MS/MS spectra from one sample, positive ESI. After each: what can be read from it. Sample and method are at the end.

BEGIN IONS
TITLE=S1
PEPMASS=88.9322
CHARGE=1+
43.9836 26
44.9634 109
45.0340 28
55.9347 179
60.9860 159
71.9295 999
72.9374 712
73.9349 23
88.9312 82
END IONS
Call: Likely inorganic or metal-containing ion. Confidence 0.80.

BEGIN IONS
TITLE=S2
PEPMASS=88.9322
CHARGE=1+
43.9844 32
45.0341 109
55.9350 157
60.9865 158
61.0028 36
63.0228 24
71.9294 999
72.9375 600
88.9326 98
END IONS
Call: Likely inorganic or metal-containing ion. Confidence 0.80.

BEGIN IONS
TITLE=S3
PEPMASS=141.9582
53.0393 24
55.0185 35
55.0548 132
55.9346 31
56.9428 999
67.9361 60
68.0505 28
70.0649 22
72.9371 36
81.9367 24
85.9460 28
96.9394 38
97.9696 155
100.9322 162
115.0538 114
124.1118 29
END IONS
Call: Likely inorganic or metal-containing ion. Confidence 0.80.

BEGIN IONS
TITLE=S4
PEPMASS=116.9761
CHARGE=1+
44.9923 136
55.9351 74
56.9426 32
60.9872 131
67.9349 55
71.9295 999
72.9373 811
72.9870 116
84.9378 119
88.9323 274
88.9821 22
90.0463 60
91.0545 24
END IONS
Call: Likely inorganic or metal-containing ion. Confidence 0.80.

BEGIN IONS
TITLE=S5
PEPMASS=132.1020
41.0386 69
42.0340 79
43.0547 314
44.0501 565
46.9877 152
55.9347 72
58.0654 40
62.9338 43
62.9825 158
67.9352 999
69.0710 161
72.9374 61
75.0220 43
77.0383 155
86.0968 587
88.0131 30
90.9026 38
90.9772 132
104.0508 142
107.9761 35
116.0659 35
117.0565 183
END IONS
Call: [M+H]+ of C6H13NO2; probably Leucine, CC(C)CC(N)C(=O)O or a near isomer. Some main peaks are unassigned, so the spectrum may be mixed.

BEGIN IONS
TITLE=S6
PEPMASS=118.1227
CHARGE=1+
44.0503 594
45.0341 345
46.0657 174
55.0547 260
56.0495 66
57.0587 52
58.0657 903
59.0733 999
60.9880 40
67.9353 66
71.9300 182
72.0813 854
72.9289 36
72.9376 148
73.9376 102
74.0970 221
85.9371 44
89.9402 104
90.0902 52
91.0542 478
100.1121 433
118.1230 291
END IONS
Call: Likely N,N-Diethylethanolamine, CCN(CC)CCO (C6H15NO, [M+H]+). Confidence 0.77.
Possible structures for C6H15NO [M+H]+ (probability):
  0.77 N,N-Diethylethanolamine, CCN(CC)CCO
  0.23 none of these

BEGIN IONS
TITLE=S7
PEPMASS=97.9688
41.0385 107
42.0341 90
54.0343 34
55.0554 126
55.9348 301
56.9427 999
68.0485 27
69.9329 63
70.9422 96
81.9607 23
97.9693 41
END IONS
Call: Likely inorganic or metal-containing ion. Confidence 0.80.

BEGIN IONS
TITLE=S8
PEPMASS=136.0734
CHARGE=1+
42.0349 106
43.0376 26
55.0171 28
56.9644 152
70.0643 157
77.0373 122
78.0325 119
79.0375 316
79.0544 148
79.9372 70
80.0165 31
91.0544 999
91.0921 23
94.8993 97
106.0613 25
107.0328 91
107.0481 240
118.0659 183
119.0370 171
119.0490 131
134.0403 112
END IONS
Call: Low-mass fragments fit 70.0643 C4H8N+. Commonly read as 70.0643 (proline immonium), though other structures fit.

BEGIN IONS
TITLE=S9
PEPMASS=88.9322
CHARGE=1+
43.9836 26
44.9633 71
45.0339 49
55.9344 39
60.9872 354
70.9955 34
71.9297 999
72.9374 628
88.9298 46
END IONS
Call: Likely inorganic or metal-containing ion. Confidence 0.80.

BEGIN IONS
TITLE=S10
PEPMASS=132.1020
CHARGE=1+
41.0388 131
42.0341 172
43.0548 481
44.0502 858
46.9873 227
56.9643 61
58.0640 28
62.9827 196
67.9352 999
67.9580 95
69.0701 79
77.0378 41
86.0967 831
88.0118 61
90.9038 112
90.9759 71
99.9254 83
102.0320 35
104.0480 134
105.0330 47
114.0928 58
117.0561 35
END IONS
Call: [M+H]+ of C6H13NO2; probably Leucine, CC(C)CC(N)C(=O)O or a near isomer. Confidence 0.76.
Possible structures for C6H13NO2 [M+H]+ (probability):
  0.76 Leucine, CC(C)CC(N)C(=O)O
  0.24 none of these

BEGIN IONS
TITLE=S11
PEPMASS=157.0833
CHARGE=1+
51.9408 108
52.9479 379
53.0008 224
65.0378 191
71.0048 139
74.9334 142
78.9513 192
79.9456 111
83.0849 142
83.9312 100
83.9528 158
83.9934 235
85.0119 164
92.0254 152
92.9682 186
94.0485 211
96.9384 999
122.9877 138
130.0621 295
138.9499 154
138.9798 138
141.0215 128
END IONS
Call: Low-mass fragments fit 65.0378 C5H5+.

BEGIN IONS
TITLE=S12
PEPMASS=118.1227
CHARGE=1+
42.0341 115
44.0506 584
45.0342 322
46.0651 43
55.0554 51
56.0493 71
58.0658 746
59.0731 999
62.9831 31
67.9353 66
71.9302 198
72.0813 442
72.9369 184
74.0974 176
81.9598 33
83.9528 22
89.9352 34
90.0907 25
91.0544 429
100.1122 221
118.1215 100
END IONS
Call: [M+H]+ of C6H15NO; best candidate, uncertain: N,N-Diethylethanolamine, CCN(CC)CCO. The call may need more than this one scan. Confidence 0.55.
Possible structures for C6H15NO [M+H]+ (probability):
  0.55 N,N-Diethylethanolamine, CCN(CC)CCO
  0.45 none of these

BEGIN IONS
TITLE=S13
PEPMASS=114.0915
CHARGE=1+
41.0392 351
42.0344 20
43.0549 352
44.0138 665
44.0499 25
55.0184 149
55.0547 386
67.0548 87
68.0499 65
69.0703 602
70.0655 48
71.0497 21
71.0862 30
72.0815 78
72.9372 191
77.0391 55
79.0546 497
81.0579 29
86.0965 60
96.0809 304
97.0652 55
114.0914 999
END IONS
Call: Likely Caprolactam, OC1=NCCCCC1 (C6H11NO, [M+H]+). Confidence 0.78.
Possible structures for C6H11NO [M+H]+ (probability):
  0.78 Caprolactam, OC1=NCCCCC1
  0.09 Cyclohexanone oxime, ON=C1CCCCC1
  0.13 none of these

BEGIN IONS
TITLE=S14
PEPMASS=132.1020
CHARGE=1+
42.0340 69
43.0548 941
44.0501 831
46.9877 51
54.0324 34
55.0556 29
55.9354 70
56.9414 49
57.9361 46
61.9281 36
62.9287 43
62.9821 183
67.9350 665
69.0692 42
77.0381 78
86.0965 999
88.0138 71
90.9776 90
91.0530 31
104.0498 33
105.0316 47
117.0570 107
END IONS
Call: [M+H]+ of C6H13NO2; probably Leucine, CC(C)CC(N)C(=O)O or a near isomer. Confidence 0.75.
Possible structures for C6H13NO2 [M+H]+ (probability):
  0.75 Leucine, CC(C)CC(N)C(=O)O
  0.25 none of these

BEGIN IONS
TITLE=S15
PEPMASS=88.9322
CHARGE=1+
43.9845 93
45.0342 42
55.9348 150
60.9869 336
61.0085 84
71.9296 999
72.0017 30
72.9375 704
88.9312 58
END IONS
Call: Likely inorganic or metal-containing ion. Confidence 0.80.

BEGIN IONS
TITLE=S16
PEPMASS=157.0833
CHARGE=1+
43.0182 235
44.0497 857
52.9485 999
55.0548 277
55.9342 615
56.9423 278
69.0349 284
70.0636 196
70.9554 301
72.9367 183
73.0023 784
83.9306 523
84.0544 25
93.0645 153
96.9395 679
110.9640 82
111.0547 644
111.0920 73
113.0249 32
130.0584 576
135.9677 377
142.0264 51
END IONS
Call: Low-mass fragments fit 111.0920 C6H11N2+, 111.0547 C5H7N2O+.

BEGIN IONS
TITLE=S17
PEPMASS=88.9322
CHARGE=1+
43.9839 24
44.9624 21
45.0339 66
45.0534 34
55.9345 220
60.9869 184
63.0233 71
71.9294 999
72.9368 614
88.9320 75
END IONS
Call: Likely inorganic or metal-containing ion. Confidence 0.80.

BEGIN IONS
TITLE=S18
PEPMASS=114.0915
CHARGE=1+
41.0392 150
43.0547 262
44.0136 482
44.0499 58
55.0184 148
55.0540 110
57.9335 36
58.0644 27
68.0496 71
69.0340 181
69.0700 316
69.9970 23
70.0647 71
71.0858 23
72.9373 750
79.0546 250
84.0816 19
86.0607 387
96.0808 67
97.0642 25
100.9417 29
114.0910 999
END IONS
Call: [M+H]+ of C6H11NO: Caprolactam, OC1=NCCCCC1. Confidence 0.94.
Possible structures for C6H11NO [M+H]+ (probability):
  0.94 Caprolactam, OC1=NCCCCC1
  0.06 none of these

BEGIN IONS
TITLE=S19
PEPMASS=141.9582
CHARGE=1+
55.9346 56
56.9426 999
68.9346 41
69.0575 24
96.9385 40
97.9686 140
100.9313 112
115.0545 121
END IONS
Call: Likely inorganic or metal-containing ion. Confidence 0.80.

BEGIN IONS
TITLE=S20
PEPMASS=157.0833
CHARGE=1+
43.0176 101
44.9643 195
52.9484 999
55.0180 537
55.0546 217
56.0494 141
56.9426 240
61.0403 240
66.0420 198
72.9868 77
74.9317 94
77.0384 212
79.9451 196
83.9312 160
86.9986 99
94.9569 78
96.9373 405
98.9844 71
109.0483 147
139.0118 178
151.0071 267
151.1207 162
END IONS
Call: Unknown.

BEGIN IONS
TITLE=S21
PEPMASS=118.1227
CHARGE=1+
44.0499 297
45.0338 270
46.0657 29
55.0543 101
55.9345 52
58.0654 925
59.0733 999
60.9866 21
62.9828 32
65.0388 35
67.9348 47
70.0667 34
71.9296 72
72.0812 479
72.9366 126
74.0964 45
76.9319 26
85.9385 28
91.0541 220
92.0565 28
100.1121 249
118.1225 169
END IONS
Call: Likely N,N-Diethylethanolamine, CCN(CC)CCO (C6H15NO, [M+H]+). Confidence 0.78.
Possible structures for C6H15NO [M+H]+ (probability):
  0.78 N,N-Diethylethanolamine, CCN(CC)CCO
  0.22 none of these

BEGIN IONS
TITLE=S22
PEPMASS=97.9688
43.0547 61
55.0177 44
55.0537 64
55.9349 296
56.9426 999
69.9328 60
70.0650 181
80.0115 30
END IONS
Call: Likely inorganic or metal-containing ion. Confidence 0.80.

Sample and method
Sample origin: Homo sapiens
Acquired on: 6545 Q-TOF LC/MS
Title: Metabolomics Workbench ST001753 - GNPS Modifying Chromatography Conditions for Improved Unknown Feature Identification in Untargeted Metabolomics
